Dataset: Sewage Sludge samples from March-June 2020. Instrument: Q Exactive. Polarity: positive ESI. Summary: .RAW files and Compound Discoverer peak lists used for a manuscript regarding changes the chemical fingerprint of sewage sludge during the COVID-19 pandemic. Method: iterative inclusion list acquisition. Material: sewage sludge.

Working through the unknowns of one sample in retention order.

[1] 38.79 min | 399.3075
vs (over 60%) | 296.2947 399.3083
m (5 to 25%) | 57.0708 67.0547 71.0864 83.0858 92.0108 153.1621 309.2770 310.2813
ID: By mass alone: 83.0858 C6H11+, 67.0547 C5H7+. No formula scored well. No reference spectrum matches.

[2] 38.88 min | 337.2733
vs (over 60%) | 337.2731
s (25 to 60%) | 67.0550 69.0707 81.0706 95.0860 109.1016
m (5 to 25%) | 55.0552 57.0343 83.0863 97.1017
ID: Tentatively the lipid MG 18:2 (C21H38O4, [M+H-H2O]+). Confidence 0.68.
Peak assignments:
- m/z 337.2731 C21H37O3+ (precursor)
- m/z 109.1016 C8H13+
- m/z 97.1017 C7H13+
- m/z 95.0860 C7H11+
- m/z 83.0863 C6H11+
- m/z 81.0706 C6H9+
- m/z 69.0707 C5H9+
- m/z 67.0550 C5H7+
- m/z 57.0343 C3H5O+
- m/z 55.0552 C4H7+

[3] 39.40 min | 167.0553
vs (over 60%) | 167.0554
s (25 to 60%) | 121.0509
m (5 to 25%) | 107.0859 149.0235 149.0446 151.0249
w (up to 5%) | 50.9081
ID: Losses from the precursor: H2O to 149.0446, CH2O2 to 121.0509. By mass alone: 121.0509 C5H5N4+. No formula scored well. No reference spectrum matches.

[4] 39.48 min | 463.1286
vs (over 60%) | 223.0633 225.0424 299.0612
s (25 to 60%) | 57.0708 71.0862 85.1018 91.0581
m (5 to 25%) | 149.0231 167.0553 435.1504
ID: Tentative composition C23H22F3N2O3S+. Confidence 0.78.
Peak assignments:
- m/z 299.0612 C16H13NO3S+•
- m/z 223.0633 C14H9NO2+•
- m/z 91.0581 C4H11S+
- m/z 85.1018 C6H13+
- m/z 71.0862 C5H11+
- m/z 57.0708 C4H9+

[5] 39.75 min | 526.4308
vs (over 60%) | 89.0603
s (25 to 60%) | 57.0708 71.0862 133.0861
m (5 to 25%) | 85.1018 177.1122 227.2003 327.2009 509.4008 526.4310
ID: [M+NH4]+ of C27H56O8; a weak lead is CCCCCCCCCCCCCOCCOCCOCCOCCOCCOCCOCCO or something close to it. Likely class: Organooxygen compounds. Confidence 0.68.
Peak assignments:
- m/z 526.4310 C27H60NO8+ (precursor)
- m/z 227.2003 C14H27O2+
- m/z 85.1018 C6H13+
- m/z 71.0862 C5H11+
- m/z 57.0708 C4H9+
Chance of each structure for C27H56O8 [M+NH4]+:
- CCCCCCCCCCCCCOCCOCCOCCOCCOCCOCCOCCO 0.68
- CC(C)CCCCCCCCCCOCCOCCOCCOCCOCCOCCOCCO 0.04
- not listed 0.28

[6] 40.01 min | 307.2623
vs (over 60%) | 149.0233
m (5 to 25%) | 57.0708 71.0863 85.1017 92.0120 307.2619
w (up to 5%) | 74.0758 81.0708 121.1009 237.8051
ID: By mass alone: 85.1017 C6H13+. No formula scored well. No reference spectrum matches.

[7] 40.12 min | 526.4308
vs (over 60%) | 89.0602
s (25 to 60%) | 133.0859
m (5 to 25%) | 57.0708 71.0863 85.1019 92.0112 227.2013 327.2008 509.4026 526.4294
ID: [M+NH4]+ of C27H56O8; a weak lead is CCCCCCCCCCCCCOCCOCCOCCOCCOCCOCCOCCO or something close to it. Confidence 0.66.
Peak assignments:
- m/z 526.4294 C27H60NO8+ (precursor)
- m/z 227.2013 C14H27O2+
- m/z 85.1019 C6H13+
- m/z 71.0863 C5H11+
- m/z 57.0708 C4H9+
Chance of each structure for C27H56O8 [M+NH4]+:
- CCCCCCCCCCCCCOCCOCCOCCOCCOCCOCCOCCO 0.66
- CC(C)CCCCCCCCCCOCCOCCOCCOCCOCCOCCOCCO 0.04
- not listed 0.30

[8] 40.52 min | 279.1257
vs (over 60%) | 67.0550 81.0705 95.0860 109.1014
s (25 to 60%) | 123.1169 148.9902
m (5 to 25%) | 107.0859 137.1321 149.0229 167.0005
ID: By mass alone: 123.1169 C9H15+, 109.1014 C8H13+, 107.0859 C8H11+, 95.0860 C7H11+, 81.0705 C6H9+. No formula scored well. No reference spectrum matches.

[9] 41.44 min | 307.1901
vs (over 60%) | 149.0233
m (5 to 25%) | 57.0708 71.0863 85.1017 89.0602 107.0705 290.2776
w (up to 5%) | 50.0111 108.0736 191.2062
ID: [M+H]+ of C18H26O4; a weak lead is 2-O-(3-methylbutyl) 1-O-pentyl benzene-1,2-dicarboxylate, CCCCCOC(=O)c1ccccc1C(=O)OCCC(C)C or something close to it. Likely class: Benzene and substituted derivatives. Confidence 0.51.
Peak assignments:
- m/z 149.0233 C8H5O3+
- m/z 107.0705 C4H11O3+
- m/z 85.1017 C6H13+
- m/z 71.0863 C5H11+
- m/z 57.0708 C4H9+

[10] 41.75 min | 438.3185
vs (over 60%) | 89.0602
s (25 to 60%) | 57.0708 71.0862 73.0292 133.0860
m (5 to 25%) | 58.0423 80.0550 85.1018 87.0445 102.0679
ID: By mass alone: 133.0860 C6H13O3+, 89.0602 C4H9O2+, 87.0445 C4H7O2+, 85.1018 C6H13+, 71.0862 C5H11+. Often a marker: 133.0860 (polyethylene glycol unit), 89.0602 (polyethylene glycol unit); isomers are possible. No formula scored well. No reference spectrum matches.

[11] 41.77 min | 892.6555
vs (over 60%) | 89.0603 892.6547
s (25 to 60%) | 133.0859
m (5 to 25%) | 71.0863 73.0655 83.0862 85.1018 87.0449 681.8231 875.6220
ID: C44H94NO16+; most likely C44H90O16 as [M+NH4]+. No structure assigned. Likely class: Organooxygen compounds. Confidence 0.88.
Peak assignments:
- m/z 892.6547 C44H94NO16+ (precursor)
- m/z 133.0859 C6H13O3+
- m/z 89.0603 C4H9O2+
- m/z 87.0449 C4H7O2+
- m/z 85.1018 C6H13+
- m/z 83.0862 C6H11+
- m/z 73.0655 C4H9O+
- m/z 71.0863 C5H11+
Chance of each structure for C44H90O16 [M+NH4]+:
- CCCCCCCCCCCCCCOCCOCCOCCOCCOCCOCCOCCOCCOCCOCCOCCOCCOCCOCCOCCO 0.30
- not listed 0.70

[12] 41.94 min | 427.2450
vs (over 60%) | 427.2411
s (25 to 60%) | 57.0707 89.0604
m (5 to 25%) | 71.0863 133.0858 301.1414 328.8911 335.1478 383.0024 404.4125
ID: By mass alone: 89.0604 C4H9O2+. Often a marker: 89.0604 (polyethylene glycol unit); isomers are possible. No formula scored well. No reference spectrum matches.

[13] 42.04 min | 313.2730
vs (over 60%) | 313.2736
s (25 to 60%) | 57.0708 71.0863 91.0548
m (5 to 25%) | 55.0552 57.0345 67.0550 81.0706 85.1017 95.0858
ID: Likely the lipid MG 16:0 (C19H38O4, [M+H-H2O]+). Confidence 0.80.
Peak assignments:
- m/z 313.2736 C19H37O3+ (precursor)
- m/z 95.0858 C7H11+
- m/z 91.0548 C7H7+
- m/z 85.1017 C6H13+
- m/z 81.0706 C6H9+
- m/z 71.0863 C5H11+
- m/z 67.0550 C5H7+
- m/z 57.0708 C4H9+
- m/z 57.0345 C3H5O+
- m/z 55.0552 C4H7+

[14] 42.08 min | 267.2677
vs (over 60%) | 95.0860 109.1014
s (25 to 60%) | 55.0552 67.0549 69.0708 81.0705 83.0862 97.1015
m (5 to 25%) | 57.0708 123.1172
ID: Composition C18H35O+; not identified further. Likely class: Fatty Acyls. Confidence 1.00.
Peak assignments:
- m/z 123.1172 C9H15+
- m/z 109.1014 C8H13+
- m/z 97.1015 C7H13+
- m/z 95.0860 C7H11+
- m/z 83.0862 C6H11+
- m/z 81.0705 C6H9+
- m/z 69.0708 C5H9+
- m/z 67.0549 C5H7+
- m/z 57.0708 C4H9+
- m/z 55.0552 C4H7+

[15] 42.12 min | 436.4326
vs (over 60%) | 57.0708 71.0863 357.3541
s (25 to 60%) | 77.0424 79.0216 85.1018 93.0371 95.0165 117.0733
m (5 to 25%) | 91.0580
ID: By mass alone: 85.1018 C6H13+. No formula scored well. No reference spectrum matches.

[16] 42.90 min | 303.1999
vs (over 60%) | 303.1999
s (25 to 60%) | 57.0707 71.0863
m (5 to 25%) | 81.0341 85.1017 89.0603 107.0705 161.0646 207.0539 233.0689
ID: By mass alone: 107.0705 C4H11O3+, 89.0603 C4H9O2+, 85.1017 C6H13+, 81.0341 C5H5O+. Often a marker: 89.0603 (polyethylene glycol unit); isomers are possible. No formula scored well. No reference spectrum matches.

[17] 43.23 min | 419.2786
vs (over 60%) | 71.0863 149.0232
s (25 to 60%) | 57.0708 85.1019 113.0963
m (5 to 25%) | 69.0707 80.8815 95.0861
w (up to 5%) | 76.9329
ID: Tentative composition C25H39O5+. The call may need more than this one scan. Confidence 0.54.
Peak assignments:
- m/z 149.0232 C8H5O3+
- m/z 113.0963 C7H13O+
- m/z 95.0861 C7H11+
- m/z 85.1019 C6H13+
- m/z 71.0863 C5H11+
- m/z 69.0707 C5H9+
- m/z 57.0708 C4H9+
Chance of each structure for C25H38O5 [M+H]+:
- smenopyrone, CCc1oc(C(C)C(O)C(C)C2=C(C)C(=O)C(C)C(C(C)CC)O2)c(C)c(=O)c1C 0.21
- not listed 0.79

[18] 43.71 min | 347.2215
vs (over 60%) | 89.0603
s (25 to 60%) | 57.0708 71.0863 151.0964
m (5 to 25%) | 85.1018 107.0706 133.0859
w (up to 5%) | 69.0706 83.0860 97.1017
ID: By mass alone: 133.0859 C6H13O3+, 107.0706 C4H11O3+, 89.0603 C4H9O2+, 85.1018 C6H13+. Often a marker: 89.0603 (polyethylene glycol unit); isomers are possible. No formula scored well. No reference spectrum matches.

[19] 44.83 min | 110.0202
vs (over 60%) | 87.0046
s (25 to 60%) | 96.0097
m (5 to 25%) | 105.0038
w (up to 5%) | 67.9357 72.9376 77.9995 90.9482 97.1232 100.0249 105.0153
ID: Likely magnesium adduct ion: MgC2H4N3O+. Confidence 0.92.

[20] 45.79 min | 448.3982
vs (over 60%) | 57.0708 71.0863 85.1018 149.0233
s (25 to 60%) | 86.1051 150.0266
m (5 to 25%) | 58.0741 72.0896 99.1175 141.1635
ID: By mass alone: 99.1175 C7H15+, 85.1018 C6H13+. No formula scored well. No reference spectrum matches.

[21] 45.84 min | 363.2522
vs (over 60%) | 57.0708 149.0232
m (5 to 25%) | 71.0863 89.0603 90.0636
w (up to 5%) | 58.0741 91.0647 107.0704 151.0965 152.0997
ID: [M+H]+ of C22H34O4; a weak lead is Diheptyl phthalate, CCCCCCCOC(=O)c1ccccc1C(=O)OCCCCCCC or something close to it. Likely class: Benzene and substituted derivatives. Confidence 0.63.
Peak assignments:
- m/z 149.0232 C8H5O3+
- m/z 71.0863 C5H11+
- m/z 57.0708 C4H9+
Chance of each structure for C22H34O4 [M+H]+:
- Diisoheptyl phthalate, CC(C)CCCCOC(=O)c1ccccc1C(=O)OCCCCC(C)C 0.30
- Diheptyl phthalate, CCCCCCCOC(=O)c1ccccc1C(=O)OCCCCCCC 0.13
- bis(4,4-dimethylpentyl) benzene-1,2-dicarboxylate, CC(C)(C)CCCOC(=O)c1ccccc1C(=O)OCCCC(C)(C)C 0.08
- bis(2-ethylpentyl) benzene-1,2-dicarboxylate, CCCC(CC)COC(=O)c1ccccc1C(=O)OCC(CC)CCC 0.05
- bis(4-methylhexyl) benzene-1,2-dicarboxylate, CCC(C)CCCOC(=O)c1ccccc1C(=O)OCCCC(C)CC 0.05
- not listed 0.39

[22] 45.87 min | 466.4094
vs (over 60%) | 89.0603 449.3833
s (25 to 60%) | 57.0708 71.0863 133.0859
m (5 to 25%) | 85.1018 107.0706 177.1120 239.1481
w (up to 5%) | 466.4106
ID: [M+NH4]+ of C25H52O6; a weak lead is CCCCCCCCCCCCCCCOCCOCCOCCOCCOCCO or something close to it. Likely class: Organooxygen compounds. Confidence 0.55.
Peak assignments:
- m/z 466.4106 C25H56NO6+ (precursor)
- m/z 107.0706 C4H11O3+
- m/z 85.1018 C6H13+
- m/z 71.0863 C5H11+
- m/z 57.0708 C4H9+
Chance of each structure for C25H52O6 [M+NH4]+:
- CCCCCCCCCCCCCCCOCCOCCOCCOCCOCCO 0.55
- not listed 0.45

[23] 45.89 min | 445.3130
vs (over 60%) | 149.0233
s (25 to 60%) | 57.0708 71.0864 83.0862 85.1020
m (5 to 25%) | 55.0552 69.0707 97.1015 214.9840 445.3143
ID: By mass alone: 149.0233 C8H5O3+, 97.1015 C7H13+, 83.0862 C6H11+. Often a marker: 149.0233 (phthalate); isomers are possible. No formula scored well. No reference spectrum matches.

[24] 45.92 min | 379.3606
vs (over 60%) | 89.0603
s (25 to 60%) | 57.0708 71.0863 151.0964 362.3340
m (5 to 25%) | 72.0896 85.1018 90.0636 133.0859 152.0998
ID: Tentative composition C21H48NO4+. The selected precursor is its M+1 isotope peak. Confidence 0.65.

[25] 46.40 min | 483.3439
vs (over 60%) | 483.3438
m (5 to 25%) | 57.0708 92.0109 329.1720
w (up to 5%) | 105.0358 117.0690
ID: Composition C29H48NaO4+; not identified further. Another ion of the same compound would help confirm this.

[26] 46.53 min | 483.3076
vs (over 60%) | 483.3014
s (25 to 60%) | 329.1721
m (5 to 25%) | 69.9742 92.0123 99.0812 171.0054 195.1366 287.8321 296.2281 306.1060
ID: By mass alone: 99.0812 C6H11O+. No formula scored well. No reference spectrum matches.

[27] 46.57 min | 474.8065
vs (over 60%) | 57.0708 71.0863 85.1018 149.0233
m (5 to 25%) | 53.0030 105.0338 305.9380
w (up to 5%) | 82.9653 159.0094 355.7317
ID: By mass alone: 149.0233 C8H5O3+, 85.1018 C6H13+. Often a marker: 149.0233 (phthalate); isomers are possible. No formula scored well. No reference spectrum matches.

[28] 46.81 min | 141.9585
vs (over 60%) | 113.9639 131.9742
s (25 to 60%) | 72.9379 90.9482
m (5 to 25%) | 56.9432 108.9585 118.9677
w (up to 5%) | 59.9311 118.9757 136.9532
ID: Reads as inorganic or metal-containing ion. Confidence 0.80.

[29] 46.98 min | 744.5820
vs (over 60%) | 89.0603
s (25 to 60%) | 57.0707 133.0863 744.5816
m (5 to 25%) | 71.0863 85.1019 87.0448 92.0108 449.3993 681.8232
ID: [M+NH4]+ of C38H78O12; a weak lead is CCCCCCCCCCCCCCCCOCCOCCOCCOCCOCCOCCOCCOCCOCCOCCOCCO or something close to it. Confidence 0.61.
Peak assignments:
- m/z 744.5816 C38H82NO12+ (precursor)
- m/z 133.0863 C6H13O3+
- m/z 89.0603 C4H9O2+
- m/z 87.0448 C4H7O2+
- m/z 85.1019 C6H13+
- m/z 71.0863 C5H11+
- m/z 57.0707 C4H9+
Chance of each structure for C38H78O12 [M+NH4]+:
- CCCCCCCCCCCCCCCCOCCOCCOCCOCCOCCOCCOCCOCCOCCOCCOCCO 0.61
- not listed 0.39

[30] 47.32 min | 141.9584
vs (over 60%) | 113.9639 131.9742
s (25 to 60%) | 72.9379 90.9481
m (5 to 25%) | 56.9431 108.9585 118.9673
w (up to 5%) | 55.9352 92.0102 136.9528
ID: Reads as inorganic or metal-containing ion. Confidence 0.80.

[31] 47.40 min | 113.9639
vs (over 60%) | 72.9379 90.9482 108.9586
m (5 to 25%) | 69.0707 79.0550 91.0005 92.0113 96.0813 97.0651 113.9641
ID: Likely iron adduct ion: FeC2H4NO+. Confidence 0.97.

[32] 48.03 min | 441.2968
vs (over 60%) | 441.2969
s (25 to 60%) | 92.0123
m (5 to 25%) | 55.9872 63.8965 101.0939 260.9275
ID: Composition C26H42NaO4+; not identified further. Another ion of the same compound would help confirm this.

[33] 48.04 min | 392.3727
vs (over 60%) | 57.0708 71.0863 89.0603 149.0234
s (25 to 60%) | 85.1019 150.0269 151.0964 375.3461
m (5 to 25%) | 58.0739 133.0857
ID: C22H50NO4+; most likely C22H46O4 as [M+NH4]+. No structure assigned. Confidence 0.93.
Peak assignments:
- m/z 151.0964 C6H15O4+
- m/z 85.1019 C6H13+
- m/z 71.0863 C5H11+
- m/z 57.0708 C4H9+
Chance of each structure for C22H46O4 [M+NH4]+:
- 2-[2-(2-hexadecoxyethoxy)ethoxy]ethanol, CCCCCCCCCCCCCCCCOCCOCCOCCO 0.52
- 2-[2-[2-(2-hexyldecoxy)ethoxy]ethoxy]ethanol, CCCCCCCCC(CCCCCC)COCCOCCOCCO 0.04
- CC(C)CCCCCCCCCCCCCOCCOCCOCCO (in silico) 0.03
- not listed 0.41

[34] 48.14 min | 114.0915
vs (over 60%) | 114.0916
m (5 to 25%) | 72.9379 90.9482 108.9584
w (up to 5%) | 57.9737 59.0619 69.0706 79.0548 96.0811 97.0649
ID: Tentative composition C6H12NO+.
